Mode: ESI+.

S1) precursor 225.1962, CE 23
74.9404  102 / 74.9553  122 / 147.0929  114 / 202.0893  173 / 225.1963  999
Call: Tentative composition C13H25N2O+. The spectrum may be mixed. tR 0.6 min.

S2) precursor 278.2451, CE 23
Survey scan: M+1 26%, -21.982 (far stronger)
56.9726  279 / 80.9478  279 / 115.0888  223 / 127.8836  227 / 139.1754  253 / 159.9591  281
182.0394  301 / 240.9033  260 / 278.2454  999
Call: Tentative composition C16H33NNaO+. This ion alone may not settle the call. tR 1.8 min.

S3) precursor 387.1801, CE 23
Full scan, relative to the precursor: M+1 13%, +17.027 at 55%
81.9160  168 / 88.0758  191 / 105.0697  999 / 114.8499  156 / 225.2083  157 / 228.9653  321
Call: Tentatively Cc1ccc(C2OC3COC(c4ccc(C)cc4)OC3C(C(O)CO)O2)cc1 (C22H26O6, [M+H]+). Estimated probability 0.65. tR 1.9 min.
Candidates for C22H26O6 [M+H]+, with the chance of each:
- Cc1ccc(C2OC3COC(c4ccc(C)cc4)OC3C(C(O)CO)O2)cc1 0.65
- something else 0.35
Peak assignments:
- 105.0697 C8H9+

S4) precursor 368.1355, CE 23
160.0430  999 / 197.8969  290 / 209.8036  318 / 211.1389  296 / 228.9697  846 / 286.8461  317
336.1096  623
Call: The ion is C17H23N2O5S+. What was isolated is the M+1 isotope of that ion. tR 2.0 min.

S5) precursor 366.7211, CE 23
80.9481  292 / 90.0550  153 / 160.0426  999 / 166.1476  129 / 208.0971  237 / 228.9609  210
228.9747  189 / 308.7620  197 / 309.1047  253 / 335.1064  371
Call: Reads as inorganic or metal-containing ion. A better scan would help confirm this. Estimated probability 0.78. The spectrum may be mixed. tR 2.1 min.

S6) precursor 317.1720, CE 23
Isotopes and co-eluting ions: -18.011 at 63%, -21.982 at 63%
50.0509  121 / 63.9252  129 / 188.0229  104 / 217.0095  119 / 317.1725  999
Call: Tentative composition C17H26NaO4+. A better scan would help confirm this. tR 2.1 min.

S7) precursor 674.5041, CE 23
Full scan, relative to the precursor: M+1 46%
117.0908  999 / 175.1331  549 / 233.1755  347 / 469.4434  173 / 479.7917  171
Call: [M+NH4]+ of C33H68O12; a weak lead is PPG (11), CC(O)COC(C)COC(C)COC(C)COC(C)COC(C)COC(C)COC(C)COC(C)COC(C)COC(C)CO or something close to it. A better scan would help confirm this. Estimated probability 0.57. tR 2.2 min.
Candidates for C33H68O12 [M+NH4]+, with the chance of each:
- PPG (11), CC(O)COC(C)COC(C)COC(C)COC(C)COC(C)COC(C)COC(C)COC(C)COC(C)COC(C)CO 0.32
- something else 0.68
Peak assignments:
- 233.1755 C12H25O4+
- 175.1331 C9H19O3+
- 117.0908 C6H13O2+

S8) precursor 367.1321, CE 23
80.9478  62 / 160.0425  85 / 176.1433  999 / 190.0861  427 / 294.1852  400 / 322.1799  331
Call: Tentatively COC(=O)C(NC(=O)Cc1ccccc1)C1NC(C(=O)O)C(C)(C)S1 (C17H22N2O5S, [M+H]+). A better scan would help confirm this. Estimated probability 0.70. The spectrum may be mixed. tR 2.3 min.
Candidates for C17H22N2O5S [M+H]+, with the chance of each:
- COC(=O)C(NC(=O)Cc1ccccc1)C1NC(C(=O)O)C(C)(C)S1 0.70
- something else 0.30
Peak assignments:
- 190.0861 C11H12NO2+ loss of C6H11NO3S
- 176.1433 C12H18N+ loss of C5H5NO5S
- 160.0425 C6H10NO2S+

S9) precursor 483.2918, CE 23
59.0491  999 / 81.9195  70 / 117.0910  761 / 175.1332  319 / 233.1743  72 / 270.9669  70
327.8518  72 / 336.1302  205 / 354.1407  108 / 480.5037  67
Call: Tentative formulas, best first: C24H44NaO8+ (score 0.21, explains 56%). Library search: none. The spectrum may be mixed. tR 2.3 min.

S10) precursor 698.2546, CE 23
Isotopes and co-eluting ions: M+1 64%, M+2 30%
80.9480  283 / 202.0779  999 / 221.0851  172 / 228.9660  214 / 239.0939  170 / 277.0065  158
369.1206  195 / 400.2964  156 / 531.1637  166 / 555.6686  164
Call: No confident formula. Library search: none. tR 2.6 min.

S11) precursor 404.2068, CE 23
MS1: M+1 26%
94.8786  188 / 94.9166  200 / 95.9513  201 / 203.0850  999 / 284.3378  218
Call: Tentative formulas, best first: C22H30NO6+ (score 0.16, explains 36%). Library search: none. tR 2.8 min.

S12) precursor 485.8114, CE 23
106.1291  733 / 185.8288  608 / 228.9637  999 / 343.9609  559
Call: Reads as inorganic or metal-containing ion. Estimated probability 0.65. tR 3.0 min.

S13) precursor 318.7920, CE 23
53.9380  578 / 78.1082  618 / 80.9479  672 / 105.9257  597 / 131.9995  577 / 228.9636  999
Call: Reads as inorganic or metal-containing ion. Estimated probability 0.65. tR 3.0 min.

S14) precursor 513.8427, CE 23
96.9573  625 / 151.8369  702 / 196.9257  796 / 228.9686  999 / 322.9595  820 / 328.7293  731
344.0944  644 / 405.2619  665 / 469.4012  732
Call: Reads as inorganic or metal-containing ion. Estimated probability 0.65. The spectrum may be mixed. tR 3.2 min.

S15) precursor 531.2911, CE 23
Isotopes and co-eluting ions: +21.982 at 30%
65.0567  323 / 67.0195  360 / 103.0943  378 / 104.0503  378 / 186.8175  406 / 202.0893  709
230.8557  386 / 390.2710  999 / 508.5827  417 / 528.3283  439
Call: Tentative composition C26H45NO8P+. What was isolated is the M+1 isotope of that ion. tR 4.3 min.

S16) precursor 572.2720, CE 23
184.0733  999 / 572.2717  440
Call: Tentative formulas, best first: C22H49NNaO10P2+ (score 0.74, explains 86%). The first would be C22H49NO10P2 as [M+Na]+. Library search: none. The spectrum may be mixed. tR 4.4 min.

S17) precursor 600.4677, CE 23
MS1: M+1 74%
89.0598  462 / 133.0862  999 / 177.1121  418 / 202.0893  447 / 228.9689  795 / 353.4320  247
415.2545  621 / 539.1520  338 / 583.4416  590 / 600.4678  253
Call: Precursor loses NH3 to 583.4416. No confident formula. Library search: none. tR 4.4 min.

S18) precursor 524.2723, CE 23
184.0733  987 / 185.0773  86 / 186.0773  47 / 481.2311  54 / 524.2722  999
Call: Tentative formulas, best first: C27H39N3NaO6+ (score 0.10, explains 79%). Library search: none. The spectrum may be mixed. tR 4.7 min.

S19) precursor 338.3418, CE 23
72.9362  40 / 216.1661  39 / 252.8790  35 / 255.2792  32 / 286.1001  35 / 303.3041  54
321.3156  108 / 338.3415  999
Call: The ion is C22H44NO+. tR 4.9 min.

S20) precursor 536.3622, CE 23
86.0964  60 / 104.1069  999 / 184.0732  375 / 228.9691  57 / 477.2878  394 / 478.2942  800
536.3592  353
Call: No confident formula. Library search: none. The spectrum may be mixed. tR 4.9 min.

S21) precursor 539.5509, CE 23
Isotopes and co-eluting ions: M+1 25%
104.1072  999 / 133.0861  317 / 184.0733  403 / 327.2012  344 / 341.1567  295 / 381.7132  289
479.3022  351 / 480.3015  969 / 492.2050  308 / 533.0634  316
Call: No confident formula. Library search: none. tR 5.1 min.

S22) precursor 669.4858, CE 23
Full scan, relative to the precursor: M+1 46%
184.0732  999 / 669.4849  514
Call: Tentative formulas, best first: C45H65O4+ (score 0.09, explains 50%). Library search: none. tR 5.1 min.

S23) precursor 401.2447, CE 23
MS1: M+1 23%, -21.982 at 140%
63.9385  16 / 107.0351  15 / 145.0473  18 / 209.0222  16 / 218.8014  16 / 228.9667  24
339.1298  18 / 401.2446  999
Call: Tentative composition C21H38O5P+. tR 5.2 min.

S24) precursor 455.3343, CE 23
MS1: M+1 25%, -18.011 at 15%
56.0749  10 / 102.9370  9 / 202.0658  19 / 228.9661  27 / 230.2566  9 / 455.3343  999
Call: Tentative composition C30H45O3+. What was isolated is the M+2 isotope of that ion. tR 5.4 min.

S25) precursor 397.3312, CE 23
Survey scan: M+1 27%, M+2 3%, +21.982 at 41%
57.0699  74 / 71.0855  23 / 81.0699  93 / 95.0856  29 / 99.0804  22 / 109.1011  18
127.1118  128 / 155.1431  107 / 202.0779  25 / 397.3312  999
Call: The ion is C24H45O4+. Likely class: Fatty Acyls. Estimated probability 0.99. tR 6.0 min.
Candidates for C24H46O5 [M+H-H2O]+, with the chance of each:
- [2-(hydroxymethyl)-2-(octanoyloxymethyl)butyl] decanoate, CCCCCCCCCC(=O)OCC(CC)(CO)COC(=O)CCCCCCC 0.18
- something else 0.82
Peak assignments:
- 397.3312 C24H45O4+ (precursor)
- 155.1431 C10H19O+
- 127.1118 C8H15O+
- 109.1011 C8H13+
- 99.0804 C6H11O+
- 95.0856 C7H11+
- 81.0699 C6H9+
- 71.0855 C5H11+
- 57.0699 C4H9+

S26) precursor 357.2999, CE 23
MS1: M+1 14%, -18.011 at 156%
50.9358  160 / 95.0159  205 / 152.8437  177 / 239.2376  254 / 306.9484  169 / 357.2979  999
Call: Tentative composition C21H41O4+. tR 6.3 min.

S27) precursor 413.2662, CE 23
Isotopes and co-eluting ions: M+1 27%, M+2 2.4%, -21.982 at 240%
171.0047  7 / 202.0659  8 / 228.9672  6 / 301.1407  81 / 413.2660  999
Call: [M+Na]+ of C24H38O4; a weak lead is Diisooctyl phthalate, CC(C)CCCCCOC(=O)c1ccccc1C(=O)OCCCCCC(C)C or something close to it. Likely class: Benzene and substituted derivatives. Estimated probability 0.52. tR 6.3 min.
Candidates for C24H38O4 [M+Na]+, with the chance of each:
- Dioctyl Phthalate, CCCCCCCCOC(=O)c1ccccc1C(=O)OCCCCCCCC 0.30
- Diisooctyl phthalate, CC(C)CCCCCOC(=O)c1ccccc1C(=O)OCCCCCC(C)C 0.15
- CCCCCCC(C)OC(=O)c1ccccc1C(=O)OC(C)CCCCCC 0.05
- something else 0.50
Peak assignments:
- 413.2660 C24H38NaO4+ (precursor)
- 301.1407 C16H22NaO4+ loss of C8H16

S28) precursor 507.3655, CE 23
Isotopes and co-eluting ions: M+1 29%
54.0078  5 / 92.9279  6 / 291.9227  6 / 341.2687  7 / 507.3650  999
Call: Tentative composition C28H52NaO6+. tR 6.3 min.
Peak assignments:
- 507.3650 C28H52NaO6+ (precursor)
- 341.2687 C20H37O4+ loss of C8H15NaO2

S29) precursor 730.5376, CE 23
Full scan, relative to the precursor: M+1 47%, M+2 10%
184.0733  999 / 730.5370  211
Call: C40H77NO8P+; most likely C40H76NO8P as [M+H]+. No structure assigned. A better scan would help confirm this. Estimated probability 0.91. tR 6.7 min.
Peak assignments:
- 730.5370 C40H77NO8P+ (precursor)
- 184.0733 C5H15NO4P+

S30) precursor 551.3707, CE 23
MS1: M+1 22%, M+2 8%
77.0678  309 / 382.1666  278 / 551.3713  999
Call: Tentative composition C30H56KO6+. This ion alone may not settle the call. tR 6.7 min.

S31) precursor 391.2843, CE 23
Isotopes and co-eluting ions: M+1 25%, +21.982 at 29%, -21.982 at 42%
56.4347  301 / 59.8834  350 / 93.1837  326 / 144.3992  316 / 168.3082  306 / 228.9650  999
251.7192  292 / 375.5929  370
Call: Tentative composition C24H39O4+. This ion alone may not settle the call. Some main peaks are unassigned, so the spectrum may be mixed. tR 7.2 min.

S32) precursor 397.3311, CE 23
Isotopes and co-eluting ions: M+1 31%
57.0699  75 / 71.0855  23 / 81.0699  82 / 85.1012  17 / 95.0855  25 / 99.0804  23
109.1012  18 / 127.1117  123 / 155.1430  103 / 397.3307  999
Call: The ion is C24H45O4+. Likely class: Fatty Acyls. Estimated probability 0.99. tR 7.3 min.
Candidates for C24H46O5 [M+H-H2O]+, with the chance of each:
- [2-(hydroxymethyl)-2-(octanoyloxymethyl)butyl] decanoate, CCCCCCCCCC(=O)OCC(CC)(CO)COC(=O)CCCCCCC 0.18
- something else 0.82
Peak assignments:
- 397.3307 C24H45O4+ (precursor)
- 155.1430 C10H19O+
- 127.1117 C8H15O+
- 109.1012 C8H13+
- 99.0804 C6H11O+
- 95.0855 C7H11+
- 85.1012 C6H13+
- 81.0699 C6H9+
- 71.0855 C5H11+
- 57.0699 C4H9+

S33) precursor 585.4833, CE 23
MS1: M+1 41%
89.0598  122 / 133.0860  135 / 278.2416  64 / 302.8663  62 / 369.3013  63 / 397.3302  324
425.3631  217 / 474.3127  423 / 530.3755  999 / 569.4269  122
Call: No confident formula. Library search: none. tR 7.4 min.

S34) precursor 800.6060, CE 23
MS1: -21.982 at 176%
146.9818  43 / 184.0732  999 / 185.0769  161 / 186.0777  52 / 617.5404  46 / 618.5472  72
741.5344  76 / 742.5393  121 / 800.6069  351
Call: Tentative composition C45H85NO8P+. tR 7.8 min.

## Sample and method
Source: Homo sapiens
MS platform: Thermo Orbitrap Exploris 240
Study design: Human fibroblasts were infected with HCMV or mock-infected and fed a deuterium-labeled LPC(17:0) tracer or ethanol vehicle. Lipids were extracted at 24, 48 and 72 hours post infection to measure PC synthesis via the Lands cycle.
Sample: treatment: mock infection; material: cultured fibroblast cells; strain: HFF-hTERT fibroblasts; time: 24 hours post infection; chromatography: Reversed phase; Phenomenex Kinetex C18 (100 x 2.1mm,2.6um)
Project: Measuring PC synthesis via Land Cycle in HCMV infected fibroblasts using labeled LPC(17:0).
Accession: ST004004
